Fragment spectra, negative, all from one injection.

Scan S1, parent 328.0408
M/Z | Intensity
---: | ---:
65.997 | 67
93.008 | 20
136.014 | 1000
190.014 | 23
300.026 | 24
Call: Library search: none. Tentative formulas, best first: C11H10N3O9- 0.52. If right, neutral C11H11N3O9, [M-H]-. Eluted at 5.6 min. CE 35.

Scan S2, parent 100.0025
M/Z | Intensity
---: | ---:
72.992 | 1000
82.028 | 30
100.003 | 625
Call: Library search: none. Tentative formulas, best first: C3H2NO3- 0.63. If right, neutral C3H3NO3, [M-H]-. Neutral losses: HCN to 72.992. Low-mass fragments fit 72.992 C2HO3-. Eluted at 5.9 min. CE 35.

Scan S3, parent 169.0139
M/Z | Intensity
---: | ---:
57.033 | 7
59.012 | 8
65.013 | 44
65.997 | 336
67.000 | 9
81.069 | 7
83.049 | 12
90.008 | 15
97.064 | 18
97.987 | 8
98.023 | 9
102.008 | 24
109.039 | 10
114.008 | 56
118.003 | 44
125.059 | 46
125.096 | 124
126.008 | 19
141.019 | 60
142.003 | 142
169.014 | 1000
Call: Probably not a sample metabolite as such: magnesium adduct ion, MgC7H3N3O-. (p = 0.65). Eluted at 5.4 min. CE 35.

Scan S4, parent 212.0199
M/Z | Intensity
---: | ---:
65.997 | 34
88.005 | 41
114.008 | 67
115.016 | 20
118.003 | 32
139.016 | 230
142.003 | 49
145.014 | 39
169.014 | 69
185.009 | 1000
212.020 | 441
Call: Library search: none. Tentative formulas, best first: C8H6NO6- 0.95. If right, neutral C8H7NO6, [M-H]-. Under C8H6NO6-: fragment formulas: 185.009 C7H5O6-, 169.014 C7H5O5-, 88.005 C2H2NO3-. Neutral losses: HCN to 185.009. Eluted at 5.5 min. CE 35.

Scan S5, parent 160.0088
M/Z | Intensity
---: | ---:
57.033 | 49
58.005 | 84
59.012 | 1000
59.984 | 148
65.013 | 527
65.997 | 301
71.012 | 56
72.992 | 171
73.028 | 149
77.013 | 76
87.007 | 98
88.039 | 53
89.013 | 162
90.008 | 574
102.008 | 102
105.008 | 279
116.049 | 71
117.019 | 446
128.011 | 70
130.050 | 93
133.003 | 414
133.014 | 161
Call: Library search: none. No formula scored well. The spectrum may be mixed. Eluted at 6.0 min. CE 35.

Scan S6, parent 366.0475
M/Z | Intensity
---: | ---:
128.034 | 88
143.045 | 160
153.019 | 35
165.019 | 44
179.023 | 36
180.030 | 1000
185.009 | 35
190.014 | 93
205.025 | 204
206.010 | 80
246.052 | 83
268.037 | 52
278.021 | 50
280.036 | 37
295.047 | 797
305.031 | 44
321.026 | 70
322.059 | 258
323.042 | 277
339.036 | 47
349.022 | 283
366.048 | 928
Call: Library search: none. No formula scored well. Neutral losses: NH3 to 349.022, HNCO to 323.042, CO2 to 322.059. Eluted at 5.5 min. CE 35.

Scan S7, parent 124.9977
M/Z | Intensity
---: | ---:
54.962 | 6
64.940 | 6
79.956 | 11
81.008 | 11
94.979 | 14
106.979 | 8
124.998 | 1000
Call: Reads as inorganic or metal-containing ion. (p = 0.65). Eluted at 5.4 min. CE 35.

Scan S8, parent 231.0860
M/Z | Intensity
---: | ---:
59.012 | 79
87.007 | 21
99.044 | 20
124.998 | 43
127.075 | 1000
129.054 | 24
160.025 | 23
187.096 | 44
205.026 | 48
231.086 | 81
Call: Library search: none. Tentative formulas, best first: C10H15O6- 0.88. Under C10H15O6-: fragment formulas: 127.075 C7H11O2-, 59.012 C2H3O2-. Eluted at 5.9 min. CE 35.

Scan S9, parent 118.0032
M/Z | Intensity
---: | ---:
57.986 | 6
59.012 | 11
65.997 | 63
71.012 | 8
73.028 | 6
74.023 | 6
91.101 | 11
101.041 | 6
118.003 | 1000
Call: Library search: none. No formula scored well. Eluted at 5.8 min. CE 35.

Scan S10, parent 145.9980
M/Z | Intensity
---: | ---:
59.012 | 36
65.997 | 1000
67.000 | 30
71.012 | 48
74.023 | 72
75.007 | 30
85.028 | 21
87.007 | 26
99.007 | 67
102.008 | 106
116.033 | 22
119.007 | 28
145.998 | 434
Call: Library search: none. No formula scored well. Neutral losses: CO2 to 102.008. Eluted at 5.5 min. CE 35.

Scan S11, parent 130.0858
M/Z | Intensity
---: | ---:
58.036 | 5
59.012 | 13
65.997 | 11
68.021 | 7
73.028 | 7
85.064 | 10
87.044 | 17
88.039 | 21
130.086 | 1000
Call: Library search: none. Tentative formulas, best first: C6H12NO2- 0.69. Under C6H12NO2-: fragments: 88.039 C3H6NO2-, 87.044 C4H7O2-, 85.064 C5H9O-, 73.028 C3H5O2-, 59.012 C2H3O2-. Neutral losses: C3H6 to 88.039, CH3NO to 85.064. Eluted at 5.8 min. CE 35.

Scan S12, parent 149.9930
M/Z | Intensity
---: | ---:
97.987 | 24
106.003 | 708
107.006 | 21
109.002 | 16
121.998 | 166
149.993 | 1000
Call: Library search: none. No formula scored well. Neutral losses: CO to 121.998, CO2 to 106.003. Eluted at 6.1 min. CE 35.

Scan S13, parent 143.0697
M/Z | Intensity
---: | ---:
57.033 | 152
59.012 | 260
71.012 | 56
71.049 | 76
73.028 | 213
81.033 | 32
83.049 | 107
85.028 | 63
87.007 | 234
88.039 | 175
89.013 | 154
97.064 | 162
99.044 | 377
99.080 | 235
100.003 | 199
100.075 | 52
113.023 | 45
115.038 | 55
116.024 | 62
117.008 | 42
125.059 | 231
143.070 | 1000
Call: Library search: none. Tentative formulas, best first: C7H11O3- 0.93. Under C7H11O3-: main product ions: 125.059 C7H9O2-, 115.038 C5H7O3-, 113.023 C5H5O3-, 99.080 C6H11O-, 99.044 C5H7O2-, 97.064 C6H9O-, 87.007 C3H3O3-, 85.028 C4H5O2-, 83.049 C5H7O-, 81.033 C5H5O-, 73.028 C3H5O2-, 71.049 C4H7O-, 71.012 C3H3O2-, 59.012 C2H3O2-, 57.033 C3H5O-. Neutral losses: H2O to 125.059, CO2 to 99.080, CH2O2 to 97.064, C4H8 to 87.007. The spectrum may be mixed. Eluted at 6.0 min. CE 35.

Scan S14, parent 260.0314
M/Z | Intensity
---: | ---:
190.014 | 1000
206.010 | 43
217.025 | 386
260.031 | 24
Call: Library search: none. Tentative formulas, best first: C9H11NO6P- 0.77. If right, neutral C9H12NO6P, [M-H]-. Neutral losses: HNCO to 217.025. Eluted at 5.6 min. CE 35.

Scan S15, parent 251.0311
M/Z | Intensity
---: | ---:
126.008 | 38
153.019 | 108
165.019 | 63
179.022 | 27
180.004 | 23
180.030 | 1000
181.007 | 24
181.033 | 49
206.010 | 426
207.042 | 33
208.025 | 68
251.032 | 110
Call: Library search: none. Tentative formulas, best first: C10H7N2O6- 0.80. Under C10H7N2O6-: assigned ions: 208.025 C9H6NO5-, 180.030 C8H6NO4-, 165.019 C8H5O4-, 153.019 C7H5O4-. Neutral losses: CH3NO to 206.010. Eluted at 5.9 min. CE 35.

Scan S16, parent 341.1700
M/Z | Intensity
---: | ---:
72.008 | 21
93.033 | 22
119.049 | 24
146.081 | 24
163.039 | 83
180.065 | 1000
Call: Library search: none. Tentative formulas, best first: C16H25N2O6- 0.34. Eluted at 5.9 min. CE 35.

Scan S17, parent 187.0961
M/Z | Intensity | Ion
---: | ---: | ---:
65.013 | 39 | 
65.997 | 41 | 
72.992 | 27 | 
89.013 | 32 | 
97.064 | 61 | C6H9O- (C3H6O3 lost)
99.985 | 32 | 
116.024 | 34 | 
117.008 | 28 | 
118.003 | 232 | 
123.080 | 36 | 
125.096 | 1000 | C8H13O- (CH2O3 lost)
126.099 | 42 | 
143.106 | 62 | 
143.118 | 47 | 
145.097 | 309 | 
160.014 | 45 | 
161.009 | 106 | 
169.085 | 48 | 
187.095 | 317 | 
Call: Ion C9H15O4-, likely [M-H]- of C9H16O4; structure open. (p = 0.84). Eluted at 5.7 min. CE 35.
Ranked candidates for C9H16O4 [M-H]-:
- 28% Azelaic acid, O=C(O)CCCCCCCC(=O)O
- 72% other

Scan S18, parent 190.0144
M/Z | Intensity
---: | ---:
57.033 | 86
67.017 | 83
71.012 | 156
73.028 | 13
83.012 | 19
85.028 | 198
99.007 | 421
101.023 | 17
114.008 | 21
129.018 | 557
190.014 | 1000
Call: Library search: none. No formula scored well. Low-mass fragments fit 71.012 C3H3O2-, 57.033 C3H5O-. Eluted at 5.7 min. CE 35.

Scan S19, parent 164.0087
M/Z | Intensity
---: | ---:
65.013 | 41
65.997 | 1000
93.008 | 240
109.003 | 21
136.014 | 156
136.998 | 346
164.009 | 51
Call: Probably not a sample metabolite as such: magnesium adduct ion, MgC5H4N2O3-. (p = 0.56). Eluted at 5.6 min. CE 35.

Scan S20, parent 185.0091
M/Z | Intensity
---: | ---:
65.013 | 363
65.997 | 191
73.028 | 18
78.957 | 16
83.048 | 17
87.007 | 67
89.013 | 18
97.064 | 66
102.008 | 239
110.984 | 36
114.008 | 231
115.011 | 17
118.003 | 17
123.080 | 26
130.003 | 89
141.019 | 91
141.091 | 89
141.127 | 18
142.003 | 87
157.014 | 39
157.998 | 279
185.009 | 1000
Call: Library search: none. No formula scored well. Neutral losses: HCN to 157.998, CO to 157.014, HNCO to 142.003, CO2 to 141.019. Low-mass fragments fit 87.007 C3H3O3-. Eluted at 5.4 min. CE 35.

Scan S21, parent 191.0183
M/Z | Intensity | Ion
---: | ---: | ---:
57.033 | 207 | C3H5O- (C3H2O6 lost)
67.017 | 134 | C4H3O- (C2H4O6 lost)
71.012 | 280 | C3H3O2- (C3H4O5 lost)
73.028 | 24 | 
83.012 | 33 | 
85.028 | 323 | C4H5O2- (C2H2O5 lost)
99.007 | 1000 | C4H3O3- (C2H4O4 lost)
101.023 | 21 | 
129.018 | 933 | C5H5O4- (CH2O3 lost)
136.998 | 32 | 
191.018 | 54 | C6H7O7- (precursor)
Call: Tentatively Citric acid, O=C(O)CC(O)(CC(=O)O)C(=O)O (C6H8O7, [M-H]-). (p = 0.65). Eluted at 5.7 min. CE 35.
Ranked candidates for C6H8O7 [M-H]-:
- 65% Citric acid, O=C(O)CC(O)(CC(=O)O)C(=O)O
- 5% Glucaro-1,4-lactone, O=C1OC(C(O)C(=O)O)C(O)C1O
- 30% other

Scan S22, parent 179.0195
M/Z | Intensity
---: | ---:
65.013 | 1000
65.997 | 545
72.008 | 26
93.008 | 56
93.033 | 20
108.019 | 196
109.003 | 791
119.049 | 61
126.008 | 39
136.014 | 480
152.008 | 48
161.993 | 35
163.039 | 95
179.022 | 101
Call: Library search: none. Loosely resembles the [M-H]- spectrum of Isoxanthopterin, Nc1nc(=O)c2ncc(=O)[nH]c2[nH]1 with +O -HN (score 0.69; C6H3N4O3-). No formula scored well. Neutral losses: HNCO to 136.014. Low-mass fragments fit 108.019 C4H2N3O-. Eluted at 6.1 min. CE 35.
